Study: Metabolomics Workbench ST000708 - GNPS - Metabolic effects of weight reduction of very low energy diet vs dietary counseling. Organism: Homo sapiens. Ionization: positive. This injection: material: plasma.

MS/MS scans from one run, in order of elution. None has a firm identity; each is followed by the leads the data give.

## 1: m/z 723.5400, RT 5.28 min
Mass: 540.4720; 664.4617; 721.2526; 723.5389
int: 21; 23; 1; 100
ann: C34H63NNaO2+; C36H68NNaO6P+ loss of C3H9N; -; C39H77N2NaO6P+ precursor
Interpretation: Tentatively the lipid SM 34:2;O2 (C39H77N2O6P, [M+Na]+). Estimated probability 0.55.

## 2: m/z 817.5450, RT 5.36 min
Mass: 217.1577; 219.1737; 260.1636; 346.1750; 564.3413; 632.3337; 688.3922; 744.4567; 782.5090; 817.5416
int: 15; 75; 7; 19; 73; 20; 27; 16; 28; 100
ann: C15H21O+; C15H23O+; C16H22NO2+; C18H24N3O4+; C33H46N3O5+; C36H46N3O7+; C40H54N3O7+; C44H62N3O7+ loss of C4H11N; C48H68N3O6+ loss of H2O + NH3; C48H73N4O7+ precursor
Interpretation: C48H73N4O7+; most likely C48H69N3O7 as [M+NH4]+. No structure assigned. Estimated probability 0.74.
Possible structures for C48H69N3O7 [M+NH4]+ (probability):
  CC(C)(C)c1cc(Cn2c(=O)n(Cc3cc(C(C)(C)C)c(O)c(C(C)(C)C)c3)c(=O)n(C(O)c3cc(C(C)(C)C)c(O)c(C(C)(C)C)c3)c2=O)cc(C(C)(C)C)c1O (in silico): 0.12
  CC(C)(C)c1cc(Cn2c(=O)n(Cc3cc(C(C)(C)C)c(O)c(C(C)(C)C)c3)c(=O)n(Cc3cc(C(C)(C)C)c(O)c(C(C)(C)CO)c3)c2=O)cc(C(C)(C)C)c1O (in silico): 0.04
  none of these: 0.84

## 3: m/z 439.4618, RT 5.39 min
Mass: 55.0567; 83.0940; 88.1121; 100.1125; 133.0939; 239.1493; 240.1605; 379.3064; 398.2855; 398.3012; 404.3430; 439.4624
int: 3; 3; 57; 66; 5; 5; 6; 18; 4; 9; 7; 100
ann: -; -; C5H14N+; C6H14N+; -; -; -; -; -; -; -; C28H59N2O+ precursor
Interpretation: Tentative composition C28H59N2O+. Estimated probability 0.56.

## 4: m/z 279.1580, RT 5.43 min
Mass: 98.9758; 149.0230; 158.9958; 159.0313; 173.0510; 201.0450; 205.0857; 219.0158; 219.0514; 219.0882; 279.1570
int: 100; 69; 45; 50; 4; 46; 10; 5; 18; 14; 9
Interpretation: Probably not a sample metabolite as such: calcium adduct ion, CaC10H27N2O4+. Estimated probability 0.73.

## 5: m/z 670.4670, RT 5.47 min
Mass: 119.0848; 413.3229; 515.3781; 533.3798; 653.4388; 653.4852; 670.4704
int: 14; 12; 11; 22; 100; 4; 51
ann: C9H11+; C24H45O5+; -; C32H53O6+; C40H61O7+ loss of NH3; -; C40H64NO7+ precursor
Interpretation: C40H64NO7+; most likely C40H60O7 as [M+NH4]+. No structure assigned. Estimated probability 0.79.
Possible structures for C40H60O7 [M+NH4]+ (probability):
  CCCCCCCCCCCCCCCCCC(=O)OCC(O)C1OC(c2ccc(C)cc2)OC2COC(c3ccc(C)cc3)OC21: 0.30
  CCCCCCCCCCCCCCCCCC(=O)OCC(O)C1OC(c2ccc(C)c(C)c2)OC2COC(c3ccccc3)OC21 (in silico): 0.03
  CCCCCCCCCCCCCCCC(=O)OCC(O)C1OC(c2ccc(CC)cc2)OC2COC(c3ccc(CC)cc3)OC21 (in silico): 0.03
  none of these: 0.64

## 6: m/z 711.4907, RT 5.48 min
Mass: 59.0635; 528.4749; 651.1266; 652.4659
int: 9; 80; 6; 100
ann: -; C35H62NO2+; -; C41H64O6+•
Interpretation: Tentative composition C42H67N2O7+. Another ion of the same compound would help confirm this. Estimated probability 0.71.

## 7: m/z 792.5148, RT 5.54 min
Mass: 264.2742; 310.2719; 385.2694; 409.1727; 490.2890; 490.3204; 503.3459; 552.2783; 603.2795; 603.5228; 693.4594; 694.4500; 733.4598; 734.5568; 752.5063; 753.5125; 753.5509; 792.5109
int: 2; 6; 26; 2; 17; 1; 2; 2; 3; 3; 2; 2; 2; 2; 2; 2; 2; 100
ann: -; C19H36NO2+; C18H42O6P+; -; C24H45NO7P+; -; C27H52O6P+; -; -; -; C43H66O5P+ loss of CH9NO4; -; -; -; -; -; -; C44H75NO9P+ precursor
Interpretation: Tentatively the lipid PS O-38:7 (C44H74NO9P, [M+H]+). Estimated probability 0.59.

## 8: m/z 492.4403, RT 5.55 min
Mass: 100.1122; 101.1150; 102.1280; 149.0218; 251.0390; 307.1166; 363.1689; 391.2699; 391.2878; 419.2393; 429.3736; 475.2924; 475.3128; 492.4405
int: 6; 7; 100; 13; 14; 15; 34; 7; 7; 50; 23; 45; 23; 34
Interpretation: Tentative composition C31H58NO3+.

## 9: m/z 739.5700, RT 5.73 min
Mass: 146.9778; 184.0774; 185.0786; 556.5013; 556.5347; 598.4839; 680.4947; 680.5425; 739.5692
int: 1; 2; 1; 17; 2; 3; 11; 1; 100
ann: -; -; -; -; -; -; C37H72NNaO6P+ loss of C3H9N; -; C40H81N2NaO6P+ precursor
Interpretation: C40H81N2NaO6P+; most likely C40H81N2O6P as [M+Na]+. No structure assigned. Class: Sphingolipids. Estimated probability 0.86.

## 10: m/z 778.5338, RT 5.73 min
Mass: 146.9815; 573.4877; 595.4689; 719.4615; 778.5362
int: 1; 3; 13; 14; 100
ann: C2H5NaO4P+; C37H65O4+; -; C39H69NaO8P+ loss of C3H9N; C42H78NNaO8P+ precursor
Interpretation: Tentative composition C42H78NNaO8P+. Estimated probability 0.51.

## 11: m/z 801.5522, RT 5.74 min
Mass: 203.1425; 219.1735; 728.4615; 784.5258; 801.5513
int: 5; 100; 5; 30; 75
ann: C14H19O+; C15H23O+; C44H62N3O6+ loss of C4H11N; C48H70N3O6+ loss of NH3; C48H73N4O6+ precursor
Interpretation: [M+NH4]+ of C48H69N3O6; best candidate, uncertain: Irganox 3114, CC(C)(C)c1cc(Cn2c(=O)n(Cc3cc(C(C)(C)C)c(O)c(C(C)(C)C)c3)c(=O)n(Cc3cc(C(C)(C)C)c(O)c(C(C)(C)C)c3)c2=O)cc(C(C)(C)C)c1O. Estimated probability 0.66.
Possible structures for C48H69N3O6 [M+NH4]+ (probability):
  Irganox 3114, CC(C)(C)c1cc(Cn2c(=O)n(Cc3cc(C(C)(C)C)c(O)c(C(C)(C)C)c3)c(=O)n(Cc3cc(C(C)(C)C)c(O)c(C(C)(C)C)c3)c2=O)cc(C(C)(C)C)c1O: 0.66
  none of these: 0.34

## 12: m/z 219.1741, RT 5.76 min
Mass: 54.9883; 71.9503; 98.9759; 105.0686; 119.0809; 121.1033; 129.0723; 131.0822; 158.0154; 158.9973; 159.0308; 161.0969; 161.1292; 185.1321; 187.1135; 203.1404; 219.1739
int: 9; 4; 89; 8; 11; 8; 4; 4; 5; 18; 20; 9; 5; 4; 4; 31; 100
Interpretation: Ion formula C15H23O+; adduct and structure open. A better scan would help confirm this. Much of the strong signal is not assigned to this ion.

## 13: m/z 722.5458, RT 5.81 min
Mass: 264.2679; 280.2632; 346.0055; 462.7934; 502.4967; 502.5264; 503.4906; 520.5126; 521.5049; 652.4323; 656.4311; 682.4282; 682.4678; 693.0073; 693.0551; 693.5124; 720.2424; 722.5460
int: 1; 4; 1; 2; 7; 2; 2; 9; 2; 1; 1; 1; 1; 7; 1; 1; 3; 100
ann: C18H34N+; C18H34NO+; -; -; -; -; -; -; -; -; -; -; -; -; -; -; -; C40H78NNaO6P+ precursor
Interpretation: Tentative composition C40H78NNaO6P+. Another ion of the same compound would help confirm this. Estimated probability 0.84.

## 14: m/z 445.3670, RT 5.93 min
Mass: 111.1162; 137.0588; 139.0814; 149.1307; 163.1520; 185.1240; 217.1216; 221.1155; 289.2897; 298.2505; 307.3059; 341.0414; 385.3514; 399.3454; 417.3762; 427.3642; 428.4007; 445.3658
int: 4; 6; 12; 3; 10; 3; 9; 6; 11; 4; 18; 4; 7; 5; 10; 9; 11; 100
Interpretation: Tentative composition C29H49O3+.

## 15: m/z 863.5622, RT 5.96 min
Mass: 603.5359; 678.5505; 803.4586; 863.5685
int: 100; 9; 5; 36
ann: C39H71O4+; -; -; C45H84O13P+ precursor
Interpretation: Tentative composition C45H84O13P+. Estimated probability 0.68.

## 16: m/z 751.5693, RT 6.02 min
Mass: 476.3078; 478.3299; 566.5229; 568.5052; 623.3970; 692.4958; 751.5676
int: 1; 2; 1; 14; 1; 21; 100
ann: C22H48NNaO6P+; C24H49NO6P+; C37H69NNaO+; -; -; C38H72NNaO6P+ loss of C3H9N; C41H81N2NaO6P+ precursor
Interpretation: C41H81N2NaO6P+; most likely C41H81N2O6P as [M+Na]+. No structure assigned. Estimated probability 0.96.

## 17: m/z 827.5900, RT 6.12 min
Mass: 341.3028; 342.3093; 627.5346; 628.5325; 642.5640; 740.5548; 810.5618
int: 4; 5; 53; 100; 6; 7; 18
ann: C21H41O3+; -; -; -; C38H76NO6+; C42H79NO7P+ loss of C3H5NO2; C45H81NO9P+ loss of NH3
Interpretation: Probably PE 40:5;O, C45H80NO9P, as [M+NH4]+. Estimated probability 0.83.

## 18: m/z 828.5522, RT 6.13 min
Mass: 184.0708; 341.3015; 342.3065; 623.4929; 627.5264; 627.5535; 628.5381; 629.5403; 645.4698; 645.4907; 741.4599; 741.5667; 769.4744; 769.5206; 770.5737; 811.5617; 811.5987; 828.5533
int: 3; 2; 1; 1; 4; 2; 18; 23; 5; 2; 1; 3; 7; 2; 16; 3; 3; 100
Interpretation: Tentative composition C46H80NNaO8P+. A better scan would help confirm this.

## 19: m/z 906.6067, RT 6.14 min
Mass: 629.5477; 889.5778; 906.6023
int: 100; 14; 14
ann: C41H73O4+; C47H86O13P+ loss of NH3; C47H89NO13P+ precursor
Interpretation: Tentatively the lipid PI 38:3 (C47H85O13P, [M+NH4]+). Estimated probability 0.50.

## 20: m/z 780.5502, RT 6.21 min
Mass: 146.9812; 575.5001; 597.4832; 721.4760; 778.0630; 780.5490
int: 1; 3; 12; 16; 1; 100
ann: C2H5NaO4P+; -; -; C39H71NaO8P+ loss of C3H9N; -; C42H80NNaO8P+ precursor
Interpretation: C42H80NNaO8P+; most likely C42H80NO8P as [M+Na]+. No structure assigned. A better scan would help confirm this. Estimated probability 0.75.

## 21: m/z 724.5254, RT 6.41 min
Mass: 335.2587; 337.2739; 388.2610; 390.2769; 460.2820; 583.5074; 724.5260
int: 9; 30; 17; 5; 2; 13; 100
ann: C21H35O3+; C21H37O3+; -; -; C23H43NO6P+; C39H67O3+; C41H75NO7P+ precursor
Interpretation: Tentatively the lipid PE O-36:5 (C41H74NO7P, [M+H]+). Estimated probability 0.61.

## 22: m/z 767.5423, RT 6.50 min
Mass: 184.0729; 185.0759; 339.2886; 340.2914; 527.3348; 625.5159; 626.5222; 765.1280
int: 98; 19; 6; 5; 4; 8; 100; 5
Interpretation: Ion formula C43H77NO8P+; adduct and structure open. What was isolated is the M+1 isotope of that ion. Estimated probability 0.97.

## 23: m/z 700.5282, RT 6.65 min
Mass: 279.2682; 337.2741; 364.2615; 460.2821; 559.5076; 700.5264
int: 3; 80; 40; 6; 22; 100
ann: C19H35O+; C21H37O3+; -; C23H43NO6P+; C37H67O3+; C39H75NO7P+ precursor
Interpretation: Tentatively the lipid PE O-34:3 (C39H74NO7P, [M+H]+). Estimated probability 0.58.

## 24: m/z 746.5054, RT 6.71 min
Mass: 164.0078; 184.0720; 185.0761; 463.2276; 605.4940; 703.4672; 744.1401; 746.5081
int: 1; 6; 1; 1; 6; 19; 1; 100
ann: C2H8NNaO4P+; -; -; -; -; C39H69NaO7P+ loss of C2H5N; -; C41H74NNaO7P+ precursor
Interpretation: Tentative composition C41H74NNaO7P+. Another ion of the same compound would help confirm this. Estimated probability 0.86.

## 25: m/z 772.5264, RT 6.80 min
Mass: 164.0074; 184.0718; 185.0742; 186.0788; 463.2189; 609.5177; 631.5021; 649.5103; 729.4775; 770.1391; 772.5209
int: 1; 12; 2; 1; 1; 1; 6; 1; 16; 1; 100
ann: C2H8NNaO4P+; -; -; -; C23H37NaO6P+; -; -; -; C41H71NaO7P+ loss of C2H5N; -; C43H76NNaO7P+ precursor
Interpretation: Tentative composition C43H76NNaO7P+. Class: Glycerophospholipids. Estimated probability 0.79.
